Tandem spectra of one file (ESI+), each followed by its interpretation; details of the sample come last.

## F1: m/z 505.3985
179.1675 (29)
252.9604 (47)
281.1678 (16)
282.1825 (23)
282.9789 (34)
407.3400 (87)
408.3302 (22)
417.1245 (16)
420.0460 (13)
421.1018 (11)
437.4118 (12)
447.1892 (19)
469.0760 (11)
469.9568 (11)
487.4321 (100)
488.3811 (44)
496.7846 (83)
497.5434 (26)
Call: Tentative composition C30H53N2O4+. A better scan would help confirm this. Retention 1420 s.

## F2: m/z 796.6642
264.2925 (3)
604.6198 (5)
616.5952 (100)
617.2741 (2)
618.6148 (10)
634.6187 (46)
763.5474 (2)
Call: The ion is C47H90NO8+. Class: Sphingolipids. A better scan would help confirm this. Estimated probability 0.98. Retention 1421 s.
Peaks: 616.5952: C45H76+•

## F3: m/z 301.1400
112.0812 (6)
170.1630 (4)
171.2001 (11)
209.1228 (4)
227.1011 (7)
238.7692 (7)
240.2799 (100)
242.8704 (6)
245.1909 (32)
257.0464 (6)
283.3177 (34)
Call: Tentative composition C16H22NaO4+. A better scan would help confirm this. Retention 1423 s.

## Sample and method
Species: Homo sapiens
Acquired on: LTQ Velos ETD
Sample metadata: method: lipidomics LC-MS/MS positive mode; clinical group: reference population (no known metabolic disease); material: cerebrospinal fluid
Data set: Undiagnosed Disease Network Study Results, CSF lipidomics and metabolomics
